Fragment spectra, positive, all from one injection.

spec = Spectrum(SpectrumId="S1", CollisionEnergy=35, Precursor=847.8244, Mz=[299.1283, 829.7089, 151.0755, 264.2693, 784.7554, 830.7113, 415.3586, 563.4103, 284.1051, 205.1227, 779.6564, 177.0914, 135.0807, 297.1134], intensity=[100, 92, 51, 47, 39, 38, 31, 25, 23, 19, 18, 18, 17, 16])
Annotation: By mass alone: 135.0807 C9H11O+. Eluted at 11.4 min.

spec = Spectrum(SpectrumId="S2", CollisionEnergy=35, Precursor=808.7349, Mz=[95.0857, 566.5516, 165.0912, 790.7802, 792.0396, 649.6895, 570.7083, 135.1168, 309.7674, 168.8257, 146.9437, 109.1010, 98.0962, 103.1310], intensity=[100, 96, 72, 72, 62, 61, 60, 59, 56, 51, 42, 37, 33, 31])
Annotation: By mass alone: 135.1168 C10H15+, 109.1010 C8H13+, 98.0962 C6H12N+, 95.0857 C7H11+. Eluted at 11.4 min.

spec = Spectrum(SpectrumId="S3", CollisionEnergy=35, Precursor=738.7360, Mz=[720.7238, 738.7343, 338.3426, 702.7104, 356.3534, 320.3310, 552.7179, 406.1727, 193.0957, 175.9004, 133.1117, 133.9797, 106.1384, 88.0363], intensity=[100, 60, 19, 14, 13, 8, 8, 8, 6, 6, 5, 5, 4, 4], annotation=["C47H94NO3+", "precursor", "C22H44NO+", "C47H92NO2+", "C22H46NO2+", "C22H42N+", "", "", "", "", "", "", "", ""])
Annotation: A weak lead: Cer 47:0;O3, C47H95NO4, [M+H]+. Eluted at 11.4 min.

spec = Spectrum(SpectrumId="S4", CollisionEnergy=35, Precursor=786.6971, Mz=[677.6250, 165.0912, 411.3271, 175.0756, 441.3745, 413.3432, 189.0912, 177.0912, 95.0855, 191.1070], intensity=[100, 13, 12, 8, 7, 6, 5, 5, 3, 3], annotation=["C47H81O2+", "C10H13O2+", "C28H43O2+", "C11H11O2+", "C30H49O2+", "C28H45O2+", "C12H13O2+", "C11H13O2+", "", ""])
Annotation: Likely formula C50H88O5 ([M+NH4]+, ion C50H92NO5+). Eluted at 11.4 min.

spec = Spectrum(SpectrumId="S5", CollisionEnergy=35, Precursor=774.6990, Mz=[739.6616, 529.4642, 163.1483, 95.0855, 511.4532, 191.1800, 149.1326, 109.1013, 121.1014, 137.1327, 231.2104, 123.1168, 111.0918, 135.1168], intensity=[100, 23, 15, 14, 13, 12, 11, 11, 10, 7, 7, 7, 7, 6], annotation=["C49H87O4+", "", "C12H19+", "C7H11+", "", "C14H23+", "C11H17+", "C8H13+", "C9H13+", "C10H17+", "C17H27+", "C9H15+", "", "C10H15+"])
Annotation: Ion formula probably C49H92NO5+. Eluted at 11.4 min.

spec = Spectrum(SpectrumId="S6", CollisionEnergy=35, Precursor=829.7090, Z="1+", Mz=[299.1283, 300.1318, 564.4139, 551.4066, 285.1114, 563.4100, 284.1047, 550.4021, 297.1126, 151.0755, 271.1335, 286.1171, 400.3413, 815.6891], intensity=[100, 49, 30, 20, 19, 17, 16, 14, 13, 11, 7, 7, 6, 5], annotation=["C18H19O4+", "", "", "", "C17H17O4+", "C37H55O4+", "C17H16O4+•", "C36H54O4+•", "C18H17O4+", "C9H11O2+", "C17H19O3+", "", "", "C55H91O4+"])
Annotation: Ion formula probably C56H93O4+. Eluted at 11.4 min.

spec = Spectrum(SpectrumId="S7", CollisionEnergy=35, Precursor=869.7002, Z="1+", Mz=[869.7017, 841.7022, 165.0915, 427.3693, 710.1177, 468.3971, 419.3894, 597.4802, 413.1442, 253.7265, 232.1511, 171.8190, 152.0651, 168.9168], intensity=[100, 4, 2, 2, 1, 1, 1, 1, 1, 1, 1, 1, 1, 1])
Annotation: Mass differences fit CO to 841.7022. By mass alone: 165.0915 C10H13O2+. Eluted at 11.4 min.

spec = Spectrum(SpectrumId="S8", CollisionEnergy=35, Precursor=671.6363, Mz=[371.3691, 283.2636, 95.0856, 149.1326, 265.2535, 121.1013, 81.0699, 135.1171, 109.1013, 123.1170, 163.1485, 177.1645, 247.2423, 151.1485], intensity=[100, 51, 48, 35, 30, 26, 23, 23, 22, 21, 19, 19, 19, 19], annotation=["", "C18H35O2+", "C7H11+", "C11H17+", "C18H33O+", "C9H13+", "C6H9+", "C10H15+", "C8H13+", "C9H15+", "C12H19+", "C13H21+", "C18H31+", "C11H19+"])
Annotation: Ion formula probably C45H83O3+. Eluted at 11.4 min.
Possible structures for C45H82O3 [M+H]+ (probability): CCCCCCC(O)CCCCCCCCCCC(=O)OC1CCC2(C)C(CCC3C2CCC2(C)C(C(C)CCCC(C)C)CCC32)C1: 19%; CCCCCCC(O)CCCCCCCCCCC(=O)OCC(C)CCCC(C)C1CCC2C3CCC4CCCCC4(C)C3CCC12C (in silico): 4%; not listed: 77%

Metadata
Organism or sample type: Homo sapiens
Mass spectrometer: Obitrap ID-X Tribrid
Material: tibial bone
Decomposition stage: Skeletonised
Clinical group: deceased body donor
Method: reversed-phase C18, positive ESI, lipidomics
Time: 219 days post-mortem
Project: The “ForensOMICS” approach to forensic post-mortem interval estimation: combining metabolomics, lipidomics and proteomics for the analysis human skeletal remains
